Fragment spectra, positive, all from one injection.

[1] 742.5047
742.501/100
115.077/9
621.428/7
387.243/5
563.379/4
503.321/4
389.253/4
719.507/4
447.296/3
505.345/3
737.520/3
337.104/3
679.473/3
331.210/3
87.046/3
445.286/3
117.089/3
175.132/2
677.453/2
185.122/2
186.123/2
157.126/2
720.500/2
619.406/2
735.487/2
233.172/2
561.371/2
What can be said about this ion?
Fragments with one fitting formula: 87.046 C4H7O2+. Tentative formulas, best first: C47H68NO6+, score 0.12. RT = 571 s

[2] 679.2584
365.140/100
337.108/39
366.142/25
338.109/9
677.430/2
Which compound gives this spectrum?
Tentative formulas, best first: C33H43O15+, score 0.34. RT = 584 s

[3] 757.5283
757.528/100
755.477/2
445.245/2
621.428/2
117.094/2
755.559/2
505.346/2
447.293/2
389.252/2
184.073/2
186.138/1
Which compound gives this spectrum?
Ion formula probably C42H75N2NaO6P+. This ion alone may not settle the call. Estimated probability 0.81. RT = 559 s

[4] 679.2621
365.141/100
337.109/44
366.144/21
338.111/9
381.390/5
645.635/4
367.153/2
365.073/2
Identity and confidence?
Tentative formulas, best first: C33H43O15+, score 0.39. RT = 551 s

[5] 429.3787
429.377/100 (precursor)
411.367/25 (C29H47O+ (H2O lost))
175.115/16
393.354/13 (C29H45+ (2 H2O lost))
159.117/8 (C12H15+)
412.373/8
81.073/6
95.086/6 (C7H11+)
229.161/5 (C16H21O+)
145.105/5
147.119/5 (C11H15+)
121.104/5
107.087/4 (C8H11+)
109.102/4 (C8H13+)
135.117/4 (C10H15+)
149.132/4 (C11H17+)
157.101/4 (C12H13+)
97.103/4 (C7H13+)
189.128/4 (C13H17O+)
211.149/4 (C16H19+)
119.085/4 (C9H11+)
137.134/3 (C10H17+)
161.132/3 (C12H17+)
253.196/3
123.116/3 (C9H15+)
201.165/3 (C15H21+)
201.130/3
163.149/3 (C12H19+)
163.112/3 (C11H15O+)
171.119/3 (C13H15+)
213.168/3
271.207/3 (C19H27O+)
185.132/3 (C14H17+)
176.118/3
239.177/3
149.098/3 (C10H13O+)
Annotation?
Tentatively CCC(CCC(C)C1CCC2C3C(=O)C=C4CC(O)CCC4(C)C3CCC12C)C(C)C or a related isomer (C29H48O2, [M+H]+). Class: Steroids and steroid derivatives. Estimated probability 0.51. RT = 562 s.
Possible structures for C29H48O2 [M+H]+ (probability): CCC(CCC(C)C1CCC2C3C(=O)C=C4CC(O)CCC4(C)C3CCC12C)C(C)C: 35%; CCC(CCC(C)C1CCC2C3C(C=O)=C4CC(O)CCC4(C)C3CCC12C)C(C)C: 7%; Stigmastane-3,6-dione, CCC(CCC(C)C1CCC2C3CC(=O)C4CC(=O)CCC4(C)C3CCC12C)C(C)C: 5%; something else: 53%

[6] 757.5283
757.526/100 (precursor)
621.424/1
447.299/1
505.341/1
563.387/1
755.472/1
679.468/1
117.092/1 (C6H13O2+)
389.259/1
737.510/1
186.126/1 (C11H17NNa+)
175.134/1 (C9H19O3+)
157.123/1 (C9H17O2+)
448.300/1
Identity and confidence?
Ion formula probably C42H75N2NaO6P+. This ion alone may not settle the call. Estimated probability 0.87. RT = 564 s

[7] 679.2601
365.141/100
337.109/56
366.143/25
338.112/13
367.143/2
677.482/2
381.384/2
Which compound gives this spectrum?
Tentative formulas, best first: C33H43O15+, score 0.42; C31H44NaO15+, score 0.09. RT = 553 s

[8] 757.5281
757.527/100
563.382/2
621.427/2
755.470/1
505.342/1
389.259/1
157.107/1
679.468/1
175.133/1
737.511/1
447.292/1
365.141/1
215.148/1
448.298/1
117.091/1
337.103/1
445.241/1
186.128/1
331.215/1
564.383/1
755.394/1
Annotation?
Ion formula probably C42H75N2NaO6P+. This ion alone may not settle the call. RT = 561 s

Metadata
Species: Homo sapiens
Mass spectrometer: maXis
Preparation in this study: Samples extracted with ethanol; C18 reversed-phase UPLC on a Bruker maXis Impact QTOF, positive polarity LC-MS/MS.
Material: skin swab
Method: C18 RP-UPLC maXis Impact positive mode
Clinical group: healthy late preterm infant
